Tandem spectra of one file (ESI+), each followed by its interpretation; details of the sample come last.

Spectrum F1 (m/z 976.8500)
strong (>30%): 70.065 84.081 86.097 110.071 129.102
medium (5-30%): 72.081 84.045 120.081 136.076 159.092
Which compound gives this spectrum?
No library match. No confident formula. Low-mass fragments fit 159.092 C10H11N2+, 136.076 C8H10NO+, 129.102 C6H13N2O+, 120.081 C8H10N+, 110.071 C5H8N3+, 86.097 C5H12N+, 84.081 C5H10N+, 84.045 C4H6NO+, 72.081 C4H10N+, 70.065 C4H8N+. Often a marker: 159.092 (tryptophan immonium), 136.076 (tyrosine immonium), 120.081 (phenylalanine immonium); isomers are possible. Retention 4.6 min.

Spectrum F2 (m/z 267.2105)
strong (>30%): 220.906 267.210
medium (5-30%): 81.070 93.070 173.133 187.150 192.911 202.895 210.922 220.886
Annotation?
Best ion formula, uncertain: C20H27+. May be an in-source fragment. Some main peaks are unassigned, so the spectrum may be mixed. Retention 7.3 min.

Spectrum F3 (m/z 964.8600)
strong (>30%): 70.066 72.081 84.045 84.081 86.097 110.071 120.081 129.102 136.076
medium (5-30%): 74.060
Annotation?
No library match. No confident formula. Low-mass fragments fit 136.076 C8H10NO+, 129.102 C6H13N2O+, 120.081 C8H10N+, 110.071 C5H8N3+, 86.097 C5H12N+, 84.081 C5H10N+, 84.045 C4H6NO+, 74.060 C3H8NO+, 72.081 C4H10N+, 70.066 C4H8N+. Often a marker: 136.076 (tyrosine immonium), 120.081 (phenylalanine immonium), 110.071 (histidine immonium); isomers are possible. Retention 4.8 min.

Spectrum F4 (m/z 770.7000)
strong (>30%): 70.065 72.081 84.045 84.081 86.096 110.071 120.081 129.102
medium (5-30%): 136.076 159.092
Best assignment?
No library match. No confident formula. Low-mass fragments fit 159.092 C10H11N2+, 136.076 C8H10NO+, 129.102 C6H13N2O+, 120.081 C8H10N+, 110.071 C5H8N3+, 86.096 C5H12N+, 84.081 C5H10N+, 84.045 C4H6NO+, 72.081 C4H10N+, 70.065 C4H8N+. Often a marker: 159.092 (tryptophan immonium), 136.076 (tyrosine immonium), 120.081 (phenylalanine immonium); isomers are possible. Retention 5.2 min.

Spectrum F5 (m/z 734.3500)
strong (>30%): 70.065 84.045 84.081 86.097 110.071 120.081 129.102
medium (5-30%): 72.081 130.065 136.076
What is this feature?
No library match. Tentative formulas, best first: C36H52N3O13+, score 0.16. Low-mass fragments fit 136.076 C8H10NO+, 130.065 C9H8N+, 129.102 C6H13N2O+, 120.081 C8H10N+, 110.071 C5H8N3+, 86.097 C5H12N+, 84.081 C5H10N+, 84.045 C4H6NO+, 72.081 C4H10N+, 70.065 C4H8N+. Often a marker: 136.076 (tyrosine immonium), 130.065 (indole methylene), 120.081 (phenylalanine immonium); isomers are possible. Retention 4.6 min.

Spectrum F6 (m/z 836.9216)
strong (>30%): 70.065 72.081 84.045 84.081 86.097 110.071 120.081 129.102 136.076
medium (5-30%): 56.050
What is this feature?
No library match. No confident formula. Low-mass fragments fit 136.076 C8H10NO+, 120.081 C8H10N+, 110.071 C5H8N3+, 86.097 C5H12N+, 84.081 C5H10N+, 84.045 C4H6NO+, 72.081 C4H10N+, 70.065 C4H8N+, 56.050 C3H6N+. Often a marker: 136.076 (tyrosine immonium), 120.081 (phenylalanine immonium), 110.071 (histidine immonium); isomers are possible. Retention 5.1 min.

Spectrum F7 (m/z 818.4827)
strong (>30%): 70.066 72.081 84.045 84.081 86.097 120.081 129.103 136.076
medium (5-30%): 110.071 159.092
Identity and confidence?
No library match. No confident formula. Low-mass fragments fit 159.092 C10H11N2+, 136.076 C8H10NO+, 129.103 C6H13N2O+, 120.081 C8H10N+, 110.071 C5H8N3+, 86.097 C5H12N+, 84.081 C5H10N+, 84.045 C4H6NO+, 72.081 C4H10N+, 70.066 C4H8N+. Often a marker: 159.092 (tryptophan immonium), 136.076 (tyrosine immonium), 120.081 (phenylalanine immonium); isomers are possible. Retention 5.0 min.

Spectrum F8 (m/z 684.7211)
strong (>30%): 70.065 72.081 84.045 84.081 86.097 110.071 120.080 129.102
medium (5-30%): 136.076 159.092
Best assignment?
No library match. No confident formula. Low-mass fragments fit 159.092 C10H11N2+, 136.076 C8H10NO+, 129.102 C6H13N2O+, 120.080 C8H10N+, 110.071 C5H8N3+, 86.097 C5H12N+, 84.081 C5H10N+, 84.045 C4H6NO+, 72.081 C4H10N+, 70.065 C4H8N+. Often a marker: 136.076 (tyrosine immonium), 120.080 (phenylalanine immonium), 110.071 (histidine immonium); isomers are possible. Retention 4.6 min.

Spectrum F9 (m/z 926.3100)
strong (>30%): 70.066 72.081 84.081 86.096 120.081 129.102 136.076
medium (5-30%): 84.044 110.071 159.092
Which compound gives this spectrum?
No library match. No confident formula. Low-mass fragments fit 159.092 C10H11N2+, 136.076 C8H10NO+, 129.102 C6H13N2O+, 120.081 C8H10N+, 110.071 C5H8N3+, 86.096 C5H12N+, 84.081 C5H10N+, 84.044 C4H6NO+, 72.081 C4H10N+, 70.066 C4H8N+. Often a marker: 159.092 (tryptophan immonium), 136.076 (tyrosine immonium), 120.081 (phenylalanine immonium); isomers are possible. Retention 5.4 min.

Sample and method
Sample origin: Mus musculus
Acquired on: Q Exactive
Preparation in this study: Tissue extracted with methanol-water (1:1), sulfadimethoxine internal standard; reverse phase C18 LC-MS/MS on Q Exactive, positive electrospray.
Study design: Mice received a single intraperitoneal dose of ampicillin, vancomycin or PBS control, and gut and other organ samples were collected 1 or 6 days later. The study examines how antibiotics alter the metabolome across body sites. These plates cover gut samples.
This injection: extract: methanol-water (1:1); method: reverse phase C18, positive ESI, Q Exactive
Title: ABX 3D Mouse Plates 1-16
MassIVE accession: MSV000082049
